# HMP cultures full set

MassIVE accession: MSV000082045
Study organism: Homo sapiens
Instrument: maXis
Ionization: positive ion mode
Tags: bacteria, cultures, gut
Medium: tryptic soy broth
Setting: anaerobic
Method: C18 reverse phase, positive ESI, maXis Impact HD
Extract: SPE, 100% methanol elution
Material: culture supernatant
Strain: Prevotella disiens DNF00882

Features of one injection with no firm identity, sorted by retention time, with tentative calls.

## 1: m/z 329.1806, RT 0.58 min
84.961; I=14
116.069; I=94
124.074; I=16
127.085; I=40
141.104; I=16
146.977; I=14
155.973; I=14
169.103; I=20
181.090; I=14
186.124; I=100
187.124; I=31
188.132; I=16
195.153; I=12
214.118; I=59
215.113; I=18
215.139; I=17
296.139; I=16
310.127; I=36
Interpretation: C14H25N4O5+; most likely C14H24N4O5 as [M+H]+. No structure assigned. A better scan would help confirm this. Estimated probability 0.87.
Peak formulas, by exact mass: 124.074: C7H10NO+; 127.085: C6H11N2O+; 214.118: C9H16N3O3+; 215.113: C8H15N4O3+; 215.139: C10H19N2O3+
Possible structures for C14H24N4O5 [M+H]+ (probability): Asn-Val-Pro, CC(C)C(NC(=O)C(N)CC(N)=O)C(=O)N1CCCC1C(=O)O (43%); not listed (57%)

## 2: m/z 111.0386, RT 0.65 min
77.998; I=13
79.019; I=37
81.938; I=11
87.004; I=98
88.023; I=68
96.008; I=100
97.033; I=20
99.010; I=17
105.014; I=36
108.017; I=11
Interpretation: No confident match or formula.

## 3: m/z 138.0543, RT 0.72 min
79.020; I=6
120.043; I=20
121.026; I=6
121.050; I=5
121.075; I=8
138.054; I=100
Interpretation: Composition C7H8NO2+; not identified further.

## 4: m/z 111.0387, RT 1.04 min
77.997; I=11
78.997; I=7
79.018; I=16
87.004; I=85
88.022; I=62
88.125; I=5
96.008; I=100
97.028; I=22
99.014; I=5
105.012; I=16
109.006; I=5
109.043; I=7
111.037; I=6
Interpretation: Unknown.

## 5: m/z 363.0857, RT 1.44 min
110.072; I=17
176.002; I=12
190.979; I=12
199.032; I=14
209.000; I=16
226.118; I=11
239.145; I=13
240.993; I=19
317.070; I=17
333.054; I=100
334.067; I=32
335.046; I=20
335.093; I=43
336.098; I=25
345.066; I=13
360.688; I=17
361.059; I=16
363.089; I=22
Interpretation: Ion formula probably C21H15O6+. A better scan would help confirm this. Much of the strong signal is not assigned to this ion.

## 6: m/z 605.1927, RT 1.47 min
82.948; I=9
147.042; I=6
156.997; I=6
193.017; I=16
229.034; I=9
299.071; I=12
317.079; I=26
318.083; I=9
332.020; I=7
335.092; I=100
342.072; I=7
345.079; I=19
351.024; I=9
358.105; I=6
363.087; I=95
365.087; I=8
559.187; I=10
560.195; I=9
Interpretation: Formula candidates: C35H29N2O8+ (score 0.08, explains 87%).

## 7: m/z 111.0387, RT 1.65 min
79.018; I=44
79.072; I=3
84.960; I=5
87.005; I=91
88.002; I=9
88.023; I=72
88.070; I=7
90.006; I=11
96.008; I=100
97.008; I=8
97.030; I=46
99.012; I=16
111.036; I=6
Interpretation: No confident match or formula.

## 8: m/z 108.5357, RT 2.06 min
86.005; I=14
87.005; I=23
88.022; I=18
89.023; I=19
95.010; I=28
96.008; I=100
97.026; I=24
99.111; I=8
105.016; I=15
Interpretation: Unknown.

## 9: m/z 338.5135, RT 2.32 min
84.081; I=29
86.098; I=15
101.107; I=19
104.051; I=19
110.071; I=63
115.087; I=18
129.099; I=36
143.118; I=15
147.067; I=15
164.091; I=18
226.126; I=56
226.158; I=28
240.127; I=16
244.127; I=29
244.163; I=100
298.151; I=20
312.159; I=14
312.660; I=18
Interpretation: Low-mass fragments fit 115.087 C5H11N2O+, 101.107 C5H13N2+, 84.081 C5H10N+.

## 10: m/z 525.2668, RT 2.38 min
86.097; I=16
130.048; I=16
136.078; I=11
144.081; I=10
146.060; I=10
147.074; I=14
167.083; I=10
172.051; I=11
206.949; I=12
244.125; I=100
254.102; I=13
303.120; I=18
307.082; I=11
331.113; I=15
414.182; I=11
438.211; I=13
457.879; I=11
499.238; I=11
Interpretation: C23H37N6O8+; most likely C23H36N6O8 as [M+H]+. No structure assigned. A better scan would help confirm this. Estimated probability 0.71.
Peak formulas, by exact mass: 86.097: C5H12N+; 144.081: C10H10N+; 146.060: C9H8NO+; 172.051: C9H6N3O+; 244.125: C5H18N5O6+; 307.082: C15H15O7+; 331.113: C13H19N2O8+; 414.182: C16H26N6O7+•

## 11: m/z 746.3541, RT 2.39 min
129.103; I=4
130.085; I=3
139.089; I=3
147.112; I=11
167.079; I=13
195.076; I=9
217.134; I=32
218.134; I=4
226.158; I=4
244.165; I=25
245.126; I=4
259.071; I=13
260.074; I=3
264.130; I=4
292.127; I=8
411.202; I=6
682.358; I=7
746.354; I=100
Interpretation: C35H52N7O9S+; most likely C35H51N7O9S as [M+H]+. No structure assigned. Class: Polypeptides. Estimated probability 0.85.
Peak formulas, by exact mass: 129.103: C6H13N2O+; 130.085: C6H12NO2+; 147.112: C6H15N2O2+; 195.076: C9H11N2O3+; 217.134: C13H17N2O+; 226.158: C16H20N+; 244.165: C11H22N3O3+; 264.130: C8H18N5O5+; 746.354: precursor

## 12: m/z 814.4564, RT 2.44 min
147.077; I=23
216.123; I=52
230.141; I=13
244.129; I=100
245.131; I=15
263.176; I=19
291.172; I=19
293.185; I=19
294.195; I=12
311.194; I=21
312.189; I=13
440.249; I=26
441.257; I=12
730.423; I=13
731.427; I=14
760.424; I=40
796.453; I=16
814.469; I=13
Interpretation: Losses from the precursor: 3 H2O to 760.424.

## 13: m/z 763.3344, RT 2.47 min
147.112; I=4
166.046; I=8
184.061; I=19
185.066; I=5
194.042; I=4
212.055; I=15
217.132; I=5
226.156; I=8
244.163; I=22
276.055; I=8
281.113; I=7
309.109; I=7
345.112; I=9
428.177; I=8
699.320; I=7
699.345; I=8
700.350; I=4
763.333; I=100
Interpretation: Losses from the precursor: CH2O2 + H2O to 699.320.

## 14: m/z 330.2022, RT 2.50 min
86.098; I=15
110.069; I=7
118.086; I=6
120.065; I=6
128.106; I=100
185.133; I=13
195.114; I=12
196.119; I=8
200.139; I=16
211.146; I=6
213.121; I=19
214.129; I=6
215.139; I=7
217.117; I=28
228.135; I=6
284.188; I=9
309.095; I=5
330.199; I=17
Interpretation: Ion formula probably C15H28N3O5+. Estimated probability 0.60.
Peak formulas, by exact mass: 118.086: C5H12NO2+; 120.065: C4H10NO3+; 128.106: C7H14NO+; 185.133: C14H17+; 195.114: C10H15N2O2+; 196.119: C7H18NO5+; 200.139: C9H18N3O2+; 213.121: C10H17N2O3+; 215.139: C10H19N2O3+; 217.117: C9H17N2O4+; 330.199: precursor

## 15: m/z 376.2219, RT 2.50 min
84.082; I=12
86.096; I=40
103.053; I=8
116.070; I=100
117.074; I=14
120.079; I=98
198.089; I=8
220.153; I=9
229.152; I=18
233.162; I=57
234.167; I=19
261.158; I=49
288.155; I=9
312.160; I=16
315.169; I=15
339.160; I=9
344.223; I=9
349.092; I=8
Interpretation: C20H30N3O4+; most likely C20H29N3O4 as [M+H]+. No structure assigned. Class: Carboxylic acids and derivatives. Estimated probability 0.92.
Peak formulas, by exact mass: 84.082: C5H10N+; 86.096: C5H12N+; 116.070: C5H10NO2+; 220.153: C10H22NO4+; 261.158: C15H21N2O2+; 312.160: C19H22NO3+ loss of CH8N2O; 315.169: C18H23N2O3+ loss of C2H7NO
Possible structures for C20H29N3O4 [M+H]+ (probability): Phe-Ile-Pro, CCC(C)C(NC(=O)C(N)Cc1ccccc1)C(=O)N1CCCC1C(=O)O (9%); Phe-Leu-Pro, CC(C)CC(NC(=O)C(N)Cc1ccccc1)C(=O)N1CCCC1C(=O)O (6%); not listed (85%)

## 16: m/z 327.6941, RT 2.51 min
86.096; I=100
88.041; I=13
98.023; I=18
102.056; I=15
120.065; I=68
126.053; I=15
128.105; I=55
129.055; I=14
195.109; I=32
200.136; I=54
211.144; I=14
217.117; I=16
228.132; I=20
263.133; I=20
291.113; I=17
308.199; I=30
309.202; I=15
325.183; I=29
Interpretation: Low-mass fragments fit 120.065 C4H10NO3+, 102.056 C4H8NO2+, 86.096 C5H12N+.

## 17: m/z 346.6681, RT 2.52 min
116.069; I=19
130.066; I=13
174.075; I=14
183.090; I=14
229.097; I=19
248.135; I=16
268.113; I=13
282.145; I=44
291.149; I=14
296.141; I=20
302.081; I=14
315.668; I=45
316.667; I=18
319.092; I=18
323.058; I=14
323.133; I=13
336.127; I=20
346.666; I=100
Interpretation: Low-mass fragments fit 130.066 C9H8N+, 116.069 C5H10NO2+.

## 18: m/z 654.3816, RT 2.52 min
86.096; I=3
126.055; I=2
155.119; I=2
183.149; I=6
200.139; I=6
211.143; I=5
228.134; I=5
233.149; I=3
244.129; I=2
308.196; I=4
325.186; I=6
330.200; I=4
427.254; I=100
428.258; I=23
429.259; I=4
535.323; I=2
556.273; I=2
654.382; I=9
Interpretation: Tentatively CCC(C)C(NC(=O)C(N)CC(N)=O)C(=O)N1CCCC1C(=O)N1CCCC1C(=O)NC(CC(C)C)C(=O)NC(C(=O)O)C(C)O or a related isomer (C30H51N7O9, [M+H]+). Class: Polypeptides. Estimated probability 0.52.
Peak formulas, by exact mass: 183.149: C10H19N2O+; 200.139: C9H18N3O2+; 211.143: C11H19N2O2+; 228.134: C10H18N3O3+; 308.196: C16H26N3O3+; 427.254: C20H35N4O6+; 654.382: precursor
Possible structures for C30H51N7O9 [M+H]+ (probability): CCC(C)C(NC(=O)C(N)CC(N)=O)C(=O)N1CCCC1C(=O)N1CCCC1C(=O)NC(CC(C)C)C(=O)NC(C(=O)O)C(C)O (37%); CC(C)CC(NC(=O)C1CCCN1C(=O)C1CCCN1C(=O)C(CC(C)C)NC(=O)C(N)CC(N)=O)C(=O)NC(C(=O)O)C(C)O (6%); not listed (57%)

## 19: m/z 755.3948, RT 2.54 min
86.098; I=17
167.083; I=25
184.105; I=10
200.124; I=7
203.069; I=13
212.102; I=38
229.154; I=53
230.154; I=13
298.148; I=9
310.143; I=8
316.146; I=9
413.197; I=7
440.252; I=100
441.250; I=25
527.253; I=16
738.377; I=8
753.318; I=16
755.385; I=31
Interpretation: C33H55N8O12+; most likely C33H54N8O12 as [M+H]+. No structure assigned. A better scan would help confirm this. Estimated probability 0.82.
Peak formulas, by exact mass: 203.069: C12H11O3+; 212.102: C9H14N3O3+; 229.154: C11H21N2O3+; 230.154: C15H20NO+; 310.143: C19H20NO3+

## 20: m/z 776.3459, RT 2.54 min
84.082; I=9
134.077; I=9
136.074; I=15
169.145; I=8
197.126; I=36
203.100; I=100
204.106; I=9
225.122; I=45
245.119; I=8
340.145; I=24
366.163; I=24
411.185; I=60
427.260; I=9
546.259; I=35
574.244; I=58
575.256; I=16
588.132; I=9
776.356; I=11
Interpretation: C35H50N7O13+; most likely C35H49N7O13 as [M+H]+. No structure assigned. Class: Polypeptides. Estimated probability 0.89.
Peak formulas, by exact mass: 169.145: C8H17N4+; 197.126: C8H15N5O+•; 225.122: C11H17N2O3+

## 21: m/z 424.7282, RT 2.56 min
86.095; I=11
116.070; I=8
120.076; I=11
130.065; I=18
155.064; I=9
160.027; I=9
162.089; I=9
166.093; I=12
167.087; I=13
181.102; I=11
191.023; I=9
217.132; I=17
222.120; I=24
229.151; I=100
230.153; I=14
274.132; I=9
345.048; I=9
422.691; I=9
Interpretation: Low-mass fragments fit 130.065 C9H8N+, 116.070 C5H10NO2+.

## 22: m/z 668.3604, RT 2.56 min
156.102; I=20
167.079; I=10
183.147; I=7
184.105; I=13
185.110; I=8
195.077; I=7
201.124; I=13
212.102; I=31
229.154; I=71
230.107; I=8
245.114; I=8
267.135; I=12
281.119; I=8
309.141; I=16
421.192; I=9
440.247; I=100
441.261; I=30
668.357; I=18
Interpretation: C30H50N7O10+; most likely C30H49N7O10 as [M+H]+. No structure assigned. Class: Peptidomimetics. A better scan would help confirm this. Estimated probability 0.88.
Peak formulas, by exact mass: 156.102: C8H14NO2+; 184.105: C6H12N6O+•; 195.077: C9H11N2O3+; 201.124: C9H17N2O3+; 212.102: C9H14N3O3+; 229.154: C11H21N2O3+; 281.119: C7H17N6O6+; 421.192: C16H29N4O9+; 668.357: precursor

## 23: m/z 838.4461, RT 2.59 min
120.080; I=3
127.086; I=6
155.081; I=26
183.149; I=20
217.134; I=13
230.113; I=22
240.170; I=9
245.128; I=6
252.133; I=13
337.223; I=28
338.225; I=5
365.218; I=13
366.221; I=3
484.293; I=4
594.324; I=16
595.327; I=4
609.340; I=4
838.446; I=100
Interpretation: C41H60N9O10+; most likely C41H59N9O10 as [M+H]+. No structure assigned. Class: Peptidomimetics. Estimated probability 0.88.
Peak formulas, by exact mass: 120.080: C8H10N+; 127.086: C6H11N2O+; 155.081: C7H11N2O2+; 183.149: C10H19N2O+; 217.134: C13H17N2O+; 240.170: C12H22N3O2+; 245.128: C14H17N2O2+; 252.133: C12H18N3O3+; 838.446: precursor
Possible structures for C41H59N9O10 [M+H]+ (probability): CCC(C)C(NC(=O)C1CCCN1C(=O)CNC(=O)C1CCCN1C(=O)C(Cc1ccccc1)NC(=O)C1CCCN1)C(=O)N1CCCC1C(=O)NC(CC(N)=O)C(=O)O (43%); CC(C)CC(NC(=O)C1CCCN1C(=O)CNC(=O)C1CCCN1C(=O)C(Cc1ccccc1)NC(=O)C1CCCN1)C(=O)N1CCCC1C(=O)NC(CC(N)=O)C(=O)O (in silico) (3%); not listed (54%)

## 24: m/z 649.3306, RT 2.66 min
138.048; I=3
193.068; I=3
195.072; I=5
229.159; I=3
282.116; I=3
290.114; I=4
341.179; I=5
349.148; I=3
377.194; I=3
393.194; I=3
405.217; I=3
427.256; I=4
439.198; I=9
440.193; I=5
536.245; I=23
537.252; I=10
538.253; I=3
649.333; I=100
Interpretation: Tentatively Isoleucine, L-prolyl-phenylalanyl-prolylglycyl-prolyl-, CCC(C)C(NC(=O)C1CCCN1C(=O)CNC(=O)C1CCCN1C(=O)C(Cc1ccccc1)NC(=O)C1CCCN1)C(=O)O or a related isomer (C32H46N6O7, [M+Na]+). Class: Polypeptides. This ion alone may not settle the call. Estimated probability 0.67.
Peak formulas, by exact mass: 195.072: C4H11N4O5+; 229.159: C16H21O+; 282.116: C9H17N5NaO4+; 537.252: C28H38N2NaO7+; 649.333: precursor

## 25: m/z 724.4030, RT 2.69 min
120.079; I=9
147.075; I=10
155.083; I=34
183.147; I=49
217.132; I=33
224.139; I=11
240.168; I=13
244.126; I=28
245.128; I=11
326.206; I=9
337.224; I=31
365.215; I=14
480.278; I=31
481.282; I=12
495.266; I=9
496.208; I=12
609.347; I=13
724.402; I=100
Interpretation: C37H54N7O8+; most likely C37H53N7O8 as [M+H]+. No structure assigned. Class: Polypeptides. A better scan would help confirm this. Estimated probability 0.89.
Peak formulas, by exact mass: 120.079: C8H10N+; 217.132: C13H17N2O+; 224.139: C11H18N3O2+; 240.168: C10H20N6O+•; 244.126: C5H18N5O6+; 496.208: C26H30N3O7+; 724.402: precursor
Possible structures for C37H53N7O8 [M+H]+ (probability): CCC(C)C(NC(=O)C1CCCN1C(=O)CNC(=O)C1CCCN1C(=O)C(Cc1ccccc1)NC(=O)C1CCCN1)C(=O)N1CCCC1C(=O)O (in silico) (12%); not listed (88%)
